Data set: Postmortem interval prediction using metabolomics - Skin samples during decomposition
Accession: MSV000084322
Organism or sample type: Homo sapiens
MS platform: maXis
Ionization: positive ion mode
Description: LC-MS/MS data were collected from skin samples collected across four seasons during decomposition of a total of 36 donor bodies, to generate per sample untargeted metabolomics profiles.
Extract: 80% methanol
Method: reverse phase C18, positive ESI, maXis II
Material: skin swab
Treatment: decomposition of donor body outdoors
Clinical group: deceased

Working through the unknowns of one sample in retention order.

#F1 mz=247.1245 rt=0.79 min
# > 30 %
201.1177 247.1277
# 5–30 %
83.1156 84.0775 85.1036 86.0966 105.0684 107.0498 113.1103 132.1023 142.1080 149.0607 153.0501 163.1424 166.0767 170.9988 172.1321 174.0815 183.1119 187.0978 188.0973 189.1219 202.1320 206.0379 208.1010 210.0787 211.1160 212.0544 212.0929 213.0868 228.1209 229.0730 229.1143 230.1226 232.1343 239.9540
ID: Losses from the precursor: H2O to 229.1143. By mass alone: 163.1424 C7H19N2O2+, 86.0966 C5H12N+.

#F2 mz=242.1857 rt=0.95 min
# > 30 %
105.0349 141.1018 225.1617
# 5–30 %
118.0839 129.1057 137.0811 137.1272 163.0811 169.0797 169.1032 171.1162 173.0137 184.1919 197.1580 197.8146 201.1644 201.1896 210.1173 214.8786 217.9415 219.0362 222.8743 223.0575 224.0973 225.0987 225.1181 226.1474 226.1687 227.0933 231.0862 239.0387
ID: Losses from the precursor: NH3 to 225.1617. Formula candidates: C12H24N3O2+ 0.64. The first would be C12H23N3O2 as [M+H]+. If C12H24N3O2+: fragment formulas: 225.1617 C12H21N2O2+, 141.1018 C7H13N2O+, 105.0349 C7H5O+.

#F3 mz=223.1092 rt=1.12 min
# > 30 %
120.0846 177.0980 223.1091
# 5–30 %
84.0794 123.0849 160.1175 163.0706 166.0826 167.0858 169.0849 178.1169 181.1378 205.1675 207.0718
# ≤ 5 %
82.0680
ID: Tentative composition C11H15N2O3+. Much of the strong signal is not assigned to this ion.

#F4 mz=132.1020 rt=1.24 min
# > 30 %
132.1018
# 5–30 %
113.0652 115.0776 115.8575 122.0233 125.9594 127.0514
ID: Tentative composition C6H14NO2+.

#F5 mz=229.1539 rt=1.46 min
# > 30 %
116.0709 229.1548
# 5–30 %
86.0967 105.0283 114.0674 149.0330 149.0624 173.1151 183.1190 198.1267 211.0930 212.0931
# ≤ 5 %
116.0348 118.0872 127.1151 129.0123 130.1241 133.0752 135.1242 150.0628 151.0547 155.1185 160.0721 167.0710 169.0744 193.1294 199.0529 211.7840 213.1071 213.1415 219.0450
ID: By mass alone: 118.0872 C5H12NO2+, 116.0709 C5H10NO2+, 86.0967 C5H12N+. Commonly read as 86.0967 (leucine or isoleucine immonium), though other structures fit. Formula candidates: C11H21N2O3+ 0.12.

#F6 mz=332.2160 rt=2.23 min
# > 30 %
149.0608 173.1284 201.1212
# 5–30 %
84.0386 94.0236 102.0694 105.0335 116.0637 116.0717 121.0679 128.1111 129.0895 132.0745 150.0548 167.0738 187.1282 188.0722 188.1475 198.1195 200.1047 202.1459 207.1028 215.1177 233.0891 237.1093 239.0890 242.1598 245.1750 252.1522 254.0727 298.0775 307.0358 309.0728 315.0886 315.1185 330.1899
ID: Tentative composition C15H30N3O5+. This spectrum alone may not be enough to confirm it. Confidence 0.60.
Assigned peaks: 105.0335 C7H5O+; 116.0717 C5H10NO2+; 149.0608 C9H9O2+; 150.0548 C8H8NO2+; 173.1284 C8H17N2O2+; 201.1212 C9H17N2O3+; 207.1028 C12H15O3+; 215.1177 C13H15N2O+; 245.1750 C13H25O4+

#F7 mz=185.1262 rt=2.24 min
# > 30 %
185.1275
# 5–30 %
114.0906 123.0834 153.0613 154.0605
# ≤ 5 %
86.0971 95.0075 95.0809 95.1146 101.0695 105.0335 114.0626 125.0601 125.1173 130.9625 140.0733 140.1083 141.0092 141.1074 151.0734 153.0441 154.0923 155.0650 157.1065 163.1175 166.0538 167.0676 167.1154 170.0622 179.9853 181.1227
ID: Losses from the precursor: H2O to 167.1154. By mass alone: 101.0695 C4H9N2O+, 86.0971 C5H12N+. Commonly read as 86.0971 (leucine or isoleucine immonium), though other structures fit.

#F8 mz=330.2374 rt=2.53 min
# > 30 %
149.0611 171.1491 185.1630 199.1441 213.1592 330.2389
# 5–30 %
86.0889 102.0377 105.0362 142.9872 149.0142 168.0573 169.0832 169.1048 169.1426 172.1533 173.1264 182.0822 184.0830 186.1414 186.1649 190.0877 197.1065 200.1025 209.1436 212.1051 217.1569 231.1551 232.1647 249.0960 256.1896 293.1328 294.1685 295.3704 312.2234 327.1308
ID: Formula candidates: C16H32N3O4+ 0.41.

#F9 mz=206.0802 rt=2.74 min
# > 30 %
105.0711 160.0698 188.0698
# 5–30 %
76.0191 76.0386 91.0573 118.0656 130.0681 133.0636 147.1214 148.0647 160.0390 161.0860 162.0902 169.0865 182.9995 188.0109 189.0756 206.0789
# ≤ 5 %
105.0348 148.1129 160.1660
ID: Likely formula C11H11NO3 ([M+H]+, ion C11H12NO3+). Confidence 0.87.
Assigned peaks: 76.0386 C2H6NO2+; 105.0711 C8H9+; 118.0656 C8H8N+; 133.0636 C9H9O+; 160.0390 C9H6NO2+; 188.0698 C11H10NO2+; 206.0789 C11H12NO3+ (precursor)

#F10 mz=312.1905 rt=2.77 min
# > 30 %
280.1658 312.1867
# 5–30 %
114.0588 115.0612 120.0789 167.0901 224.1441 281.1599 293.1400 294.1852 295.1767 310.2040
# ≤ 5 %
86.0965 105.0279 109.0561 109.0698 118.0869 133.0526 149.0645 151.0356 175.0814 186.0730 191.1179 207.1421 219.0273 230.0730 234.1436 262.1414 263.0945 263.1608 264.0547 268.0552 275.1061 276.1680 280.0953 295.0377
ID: Losses from the precursor: CH4O to 280.1658. By mass alone: 118.0869 C5H12NO2+, 86.0965 C5H12N+.

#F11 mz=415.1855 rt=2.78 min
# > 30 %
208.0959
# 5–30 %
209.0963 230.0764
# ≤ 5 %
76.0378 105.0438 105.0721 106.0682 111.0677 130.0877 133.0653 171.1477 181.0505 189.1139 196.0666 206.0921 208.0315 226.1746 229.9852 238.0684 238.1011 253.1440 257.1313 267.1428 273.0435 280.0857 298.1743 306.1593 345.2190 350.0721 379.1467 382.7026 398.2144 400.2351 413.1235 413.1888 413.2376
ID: Likely Phenylpropionylglycine, O=C(O)CNC(=O)CCc1ccccc1 (C11H13NO3, [2M+H]+). This ion alone may not settle the call. Confidence 0.85.
Assigned peaks: 208.0959 C11H14NO3+; 209.0963 C15H13O+

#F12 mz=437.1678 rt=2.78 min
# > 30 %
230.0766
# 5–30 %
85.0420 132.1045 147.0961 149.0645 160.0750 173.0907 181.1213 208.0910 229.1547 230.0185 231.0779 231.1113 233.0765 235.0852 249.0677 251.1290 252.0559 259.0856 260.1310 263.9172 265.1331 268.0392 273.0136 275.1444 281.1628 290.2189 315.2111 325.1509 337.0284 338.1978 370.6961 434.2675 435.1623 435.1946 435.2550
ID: Likely Phenylpropionylglycine, O=C(O)CNC(=O)CCc1ccccc1 (C11H13NO3, [2M+Na]+). Likely class: Carboxylic acids and derivatives. This ion alone may not settle the call. Confidence 0.88.
Assigned peaks: 251.1290 C14H19O4+; 259.0856 C15H12N2NaO+; 325.1509 C17H22N2NaO3+

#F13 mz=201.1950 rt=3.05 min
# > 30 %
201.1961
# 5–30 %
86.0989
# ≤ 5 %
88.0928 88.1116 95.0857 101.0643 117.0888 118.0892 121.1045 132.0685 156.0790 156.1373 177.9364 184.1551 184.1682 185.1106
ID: Losses from the precursor: NH3 to 184.1682. By mass alone: 88.1116 C5H14N+.

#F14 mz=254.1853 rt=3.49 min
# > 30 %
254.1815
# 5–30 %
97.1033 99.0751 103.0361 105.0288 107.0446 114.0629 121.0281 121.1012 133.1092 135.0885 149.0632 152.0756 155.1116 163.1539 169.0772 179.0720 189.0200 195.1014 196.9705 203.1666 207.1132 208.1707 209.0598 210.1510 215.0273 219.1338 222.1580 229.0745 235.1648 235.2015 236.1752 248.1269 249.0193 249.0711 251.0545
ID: Losses from the precursor: H2O to 236.1752.

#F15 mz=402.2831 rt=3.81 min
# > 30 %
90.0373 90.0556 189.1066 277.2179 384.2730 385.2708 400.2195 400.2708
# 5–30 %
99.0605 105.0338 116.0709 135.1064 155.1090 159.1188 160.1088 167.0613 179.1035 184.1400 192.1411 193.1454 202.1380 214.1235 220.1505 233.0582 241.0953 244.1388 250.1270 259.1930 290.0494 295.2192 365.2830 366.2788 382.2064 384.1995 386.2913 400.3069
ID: Losses from the precursor: H2O to 384.2730. By mass alone: 116.0709 C5H10NO2+, 90.0556 C3H8NO2+.

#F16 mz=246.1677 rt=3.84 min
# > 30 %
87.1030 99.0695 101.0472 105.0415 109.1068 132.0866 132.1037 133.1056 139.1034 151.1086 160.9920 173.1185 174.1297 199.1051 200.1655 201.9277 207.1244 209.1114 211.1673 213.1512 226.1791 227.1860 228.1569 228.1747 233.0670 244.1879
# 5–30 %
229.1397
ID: Losses from the precursor: H2O to 228.1569.
